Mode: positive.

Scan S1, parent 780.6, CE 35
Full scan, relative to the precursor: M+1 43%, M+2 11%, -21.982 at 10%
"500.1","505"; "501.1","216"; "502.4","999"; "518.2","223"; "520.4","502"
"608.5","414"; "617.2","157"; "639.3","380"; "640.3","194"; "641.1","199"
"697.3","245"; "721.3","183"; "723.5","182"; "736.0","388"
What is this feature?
Tentative composition C44H79NO8P+. The call may need more than this one scan. Eluted at 2823 s.

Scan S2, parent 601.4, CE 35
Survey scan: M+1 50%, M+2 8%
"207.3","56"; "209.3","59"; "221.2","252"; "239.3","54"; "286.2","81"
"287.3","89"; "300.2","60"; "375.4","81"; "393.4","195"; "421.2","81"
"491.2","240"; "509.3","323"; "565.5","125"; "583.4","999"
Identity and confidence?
Tentative composition C40H57O4+. The call may need more than this one scan. Eluted at 2829 s.

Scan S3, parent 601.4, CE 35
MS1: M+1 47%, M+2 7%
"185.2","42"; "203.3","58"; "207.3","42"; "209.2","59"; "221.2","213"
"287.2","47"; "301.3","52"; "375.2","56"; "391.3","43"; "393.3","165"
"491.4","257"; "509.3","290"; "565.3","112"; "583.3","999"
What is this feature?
Tentative composition C40H57O4+. The call may need more than this one scan. Eluted at 2814 s.

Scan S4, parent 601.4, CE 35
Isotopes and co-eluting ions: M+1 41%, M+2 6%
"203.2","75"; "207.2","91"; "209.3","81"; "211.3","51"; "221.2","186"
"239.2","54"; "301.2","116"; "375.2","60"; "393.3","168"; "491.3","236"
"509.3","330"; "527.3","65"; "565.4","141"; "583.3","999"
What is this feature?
Tentative composition C40H57O4+. The call may need more than this one scan. Eluted at 2796 s.

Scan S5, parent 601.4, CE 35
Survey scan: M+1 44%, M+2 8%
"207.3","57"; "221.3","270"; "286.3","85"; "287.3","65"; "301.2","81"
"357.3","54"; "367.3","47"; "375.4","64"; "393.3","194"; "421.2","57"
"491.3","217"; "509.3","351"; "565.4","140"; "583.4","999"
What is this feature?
Tentative composition C40H57O4+. The call may need more than this one scan. Eluted at 2805 s.

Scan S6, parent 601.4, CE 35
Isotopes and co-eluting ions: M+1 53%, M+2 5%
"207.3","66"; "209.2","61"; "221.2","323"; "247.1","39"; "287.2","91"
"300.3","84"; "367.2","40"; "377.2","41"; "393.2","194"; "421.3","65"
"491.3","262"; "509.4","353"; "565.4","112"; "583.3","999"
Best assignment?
Tentative composition C40H57O4+. The call may need more than this one scan. Eluted at 2827 s.

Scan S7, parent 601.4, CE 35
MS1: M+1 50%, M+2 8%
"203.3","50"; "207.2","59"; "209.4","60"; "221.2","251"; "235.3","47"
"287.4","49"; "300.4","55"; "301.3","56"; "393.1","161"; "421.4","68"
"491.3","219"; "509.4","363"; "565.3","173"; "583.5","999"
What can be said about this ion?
Tentative composition C40H57O4+. The call may need more than this one scan. Eluted at 2816 s.

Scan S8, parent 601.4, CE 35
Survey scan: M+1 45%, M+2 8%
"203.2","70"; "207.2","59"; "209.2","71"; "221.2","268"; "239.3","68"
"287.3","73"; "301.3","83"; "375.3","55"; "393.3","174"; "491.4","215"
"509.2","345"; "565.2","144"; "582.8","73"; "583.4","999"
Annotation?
Tentative composition C40H57O4+. The call may need more than this one scan. Eluted at 2818 s.

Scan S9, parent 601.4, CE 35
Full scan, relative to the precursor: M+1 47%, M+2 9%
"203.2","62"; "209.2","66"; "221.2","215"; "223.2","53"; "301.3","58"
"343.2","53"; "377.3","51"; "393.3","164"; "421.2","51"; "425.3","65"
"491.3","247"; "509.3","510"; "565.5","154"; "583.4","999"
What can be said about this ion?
Tentative composition C40H57O4+. The call may need more than this one scan. Eluted at 2882 s.

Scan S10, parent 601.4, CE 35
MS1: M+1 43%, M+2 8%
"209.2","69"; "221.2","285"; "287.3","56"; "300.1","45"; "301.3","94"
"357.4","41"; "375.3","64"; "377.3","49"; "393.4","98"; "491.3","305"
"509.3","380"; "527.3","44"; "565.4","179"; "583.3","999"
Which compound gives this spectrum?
Tentative composition C40H57O4+. The call may need more than this one scan. Eluted at 2887 s.

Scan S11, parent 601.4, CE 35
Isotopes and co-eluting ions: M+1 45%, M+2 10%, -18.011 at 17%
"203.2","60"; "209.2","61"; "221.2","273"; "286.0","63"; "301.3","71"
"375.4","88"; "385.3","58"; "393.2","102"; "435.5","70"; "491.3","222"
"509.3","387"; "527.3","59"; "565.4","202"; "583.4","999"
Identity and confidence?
Tentative composition C40H57O4+. The call may need more than this one scan. Eluted at 2875 s.

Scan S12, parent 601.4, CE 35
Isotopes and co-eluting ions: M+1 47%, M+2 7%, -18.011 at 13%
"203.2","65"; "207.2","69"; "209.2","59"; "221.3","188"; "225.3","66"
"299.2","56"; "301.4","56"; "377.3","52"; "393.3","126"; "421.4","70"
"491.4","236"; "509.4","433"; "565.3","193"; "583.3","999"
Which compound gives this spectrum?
Tentative composition C40H57O4+. The call may need more than this one scan. Eluted at 2877 s.

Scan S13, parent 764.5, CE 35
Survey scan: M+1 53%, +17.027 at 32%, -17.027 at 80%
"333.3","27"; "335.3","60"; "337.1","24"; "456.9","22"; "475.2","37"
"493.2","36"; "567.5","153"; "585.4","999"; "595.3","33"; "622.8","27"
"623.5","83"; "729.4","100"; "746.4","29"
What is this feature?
Tentative composition C43H75NO8P+. The call may need more than this one scan. Confidence 0.53. Eluted at 2860 s.

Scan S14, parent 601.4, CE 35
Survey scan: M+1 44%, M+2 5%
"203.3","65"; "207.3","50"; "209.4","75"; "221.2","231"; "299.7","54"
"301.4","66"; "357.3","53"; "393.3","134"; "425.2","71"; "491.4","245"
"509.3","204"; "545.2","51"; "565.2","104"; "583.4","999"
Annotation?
Tentative composition C40H57O4+. The call may need more than this one scan. Eluted at 2825 s.

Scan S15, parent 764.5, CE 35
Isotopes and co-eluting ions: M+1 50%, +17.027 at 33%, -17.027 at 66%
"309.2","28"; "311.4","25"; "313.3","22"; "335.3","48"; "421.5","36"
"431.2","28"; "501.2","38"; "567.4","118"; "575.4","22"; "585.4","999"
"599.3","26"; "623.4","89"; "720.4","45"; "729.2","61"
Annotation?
Tentative composition C43H75NO8P+. The call may need more than this one scan. Confidence 0.67. Eluted at 2856 s.

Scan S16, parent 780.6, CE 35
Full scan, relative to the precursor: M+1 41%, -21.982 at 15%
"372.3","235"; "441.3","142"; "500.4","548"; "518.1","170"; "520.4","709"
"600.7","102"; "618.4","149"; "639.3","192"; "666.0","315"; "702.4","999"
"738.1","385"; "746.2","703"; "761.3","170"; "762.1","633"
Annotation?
Tentative composition C44H79NO8P+. The call may need more than this one scan. Eluted at 2825 s.

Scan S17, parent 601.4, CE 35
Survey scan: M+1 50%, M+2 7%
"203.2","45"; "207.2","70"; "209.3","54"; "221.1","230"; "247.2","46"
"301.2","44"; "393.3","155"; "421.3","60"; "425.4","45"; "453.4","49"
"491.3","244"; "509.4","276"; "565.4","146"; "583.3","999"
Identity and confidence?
Tentative composition C40H57O4+. The call may need more than this one scan. Eluted at 2803 s.

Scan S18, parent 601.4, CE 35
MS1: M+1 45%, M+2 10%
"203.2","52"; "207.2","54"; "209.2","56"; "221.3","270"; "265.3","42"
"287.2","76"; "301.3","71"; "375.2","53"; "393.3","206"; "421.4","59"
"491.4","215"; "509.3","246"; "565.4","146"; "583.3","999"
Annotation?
Tentative composition C40H57O4+. The call may need more than this one scan. Eluted at 2807 s.

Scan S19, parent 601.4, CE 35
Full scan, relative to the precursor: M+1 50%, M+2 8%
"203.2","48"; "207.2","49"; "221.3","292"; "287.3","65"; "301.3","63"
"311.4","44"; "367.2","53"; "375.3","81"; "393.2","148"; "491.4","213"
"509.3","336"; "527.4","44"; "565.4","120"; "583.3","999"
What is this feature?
Tentative composition C40H57O4+. The call may need more than this one scan. Eluted at 2798 s.

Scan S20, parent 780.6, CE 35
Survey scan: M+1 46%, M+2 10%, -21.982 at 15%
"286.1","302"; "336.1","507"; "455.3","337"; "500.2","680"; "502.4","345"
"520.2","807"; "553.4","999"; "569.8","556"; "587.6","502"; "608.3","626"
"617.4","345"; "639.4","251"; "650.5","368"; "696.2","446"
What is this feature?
Tentative composition C44H79NO8P+. The call may need more than this one scan. Eluted at 2845 s.

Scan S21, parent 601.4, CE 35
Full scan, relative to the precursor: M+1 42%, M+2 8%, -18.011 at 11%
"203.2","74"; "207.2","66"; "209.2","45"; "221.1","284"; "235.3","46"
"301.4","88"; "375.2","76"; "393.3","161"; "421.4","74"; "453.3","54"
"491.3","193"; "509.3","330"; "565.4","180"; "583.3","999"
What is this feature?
Tentative composition C40H57O4+. The call may need more than this one scan. Eluted at 2809 s.

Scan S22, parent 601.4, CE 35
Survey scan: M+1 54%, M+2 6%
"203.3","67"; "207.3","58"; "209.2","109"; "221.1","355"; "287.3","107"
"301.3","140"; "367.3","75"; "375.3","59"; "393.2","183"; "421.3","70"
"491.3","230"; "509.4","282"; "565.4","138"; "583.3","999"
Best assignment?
Tentative composition C40H57O4+. The call may need more than this one scan. Eluted at 2823 s.

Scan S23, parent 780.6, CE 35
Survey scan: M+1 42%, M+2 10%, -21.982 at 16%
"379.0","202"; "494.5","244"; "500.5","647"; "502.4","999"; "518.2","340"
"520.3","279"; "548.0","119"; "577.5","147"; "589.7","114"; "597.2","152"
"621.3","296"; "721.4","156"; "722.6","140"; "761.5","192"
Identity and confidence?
Tentative composition C44H79NO8P+. The call may need more than this one scan. Eluted at 2834 s.

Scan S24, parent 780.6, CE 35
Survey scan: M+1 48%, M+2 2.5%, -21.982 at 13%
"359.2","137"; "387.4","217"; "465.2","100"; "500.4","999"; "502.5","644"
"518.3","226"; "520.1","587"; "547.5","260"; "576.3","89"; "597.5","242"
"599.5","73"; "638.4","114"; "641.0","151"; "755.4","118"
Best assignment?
Tentative composition C44H79NO8P+. The call may need more than this one scan. Confidence 0.62. Eluted at 2796 s.

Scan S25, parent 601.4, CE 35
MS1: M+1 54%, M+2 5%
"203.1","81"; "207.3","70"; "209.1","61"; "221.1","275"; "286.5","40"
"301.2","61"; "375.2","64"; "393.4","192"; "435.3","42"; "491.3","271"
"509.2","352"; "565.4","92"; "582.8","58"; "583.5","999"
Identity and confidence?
Tentative composition C40H57O4+. The call may need more than this one scan. Eluted at 2819 s.

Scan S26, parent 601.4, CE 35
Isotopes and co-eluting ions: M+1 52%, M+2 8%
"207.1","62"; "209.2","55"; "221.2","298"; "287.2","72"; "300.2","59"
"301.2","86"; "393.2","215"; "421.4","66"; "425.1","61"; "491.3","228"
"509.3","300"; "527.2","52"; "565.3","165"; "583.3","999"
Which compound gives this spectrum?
Tentative composition C40H57O4+. The call may need more than this one scan. Eluted at 2821 s.

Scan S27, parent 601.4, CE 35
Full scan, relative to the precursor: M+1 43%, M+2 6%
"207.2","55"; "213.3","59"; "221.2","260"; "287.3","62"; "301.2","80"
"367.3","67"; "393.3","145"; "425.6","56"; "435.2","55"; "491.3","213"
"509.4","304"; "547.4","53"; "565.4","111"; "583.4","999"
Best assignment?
Tentative composition C40H57O4+. The call may need more than this one scan. Eluted at 2800 s.

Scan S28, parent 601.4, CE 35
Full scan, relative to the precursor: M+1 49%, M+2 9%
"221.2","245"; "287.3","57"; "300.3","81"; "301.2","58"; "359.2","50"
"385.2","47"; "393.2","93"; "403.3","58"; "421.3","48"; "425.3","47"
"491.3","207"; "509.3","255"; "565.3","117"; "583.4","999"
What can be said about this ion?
Tentative composition C40H57O4+. The call may need more than this one scan. Eluted at 2831 s.

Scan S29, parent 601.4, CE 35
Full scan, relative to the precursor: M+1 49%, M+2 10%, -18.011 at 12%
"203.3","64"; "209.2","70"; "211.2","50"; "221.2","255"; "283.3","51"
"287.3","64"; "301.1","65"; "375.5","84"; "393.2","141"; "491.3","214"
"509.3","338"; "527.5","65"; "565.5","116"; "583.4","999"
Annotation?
Tentative composition C40H57O4+. The call may need more than this one scan. Eluted at 2810 s.

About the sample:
Organism listed for the study: Spinacia oleracea
Mass spectrometer: LTQ-FT (Thermo Fisher Scientific)
Sample: organism: Spinacia oleracea; tissue: leaf; cultivar: Kurohaminstarland
Study: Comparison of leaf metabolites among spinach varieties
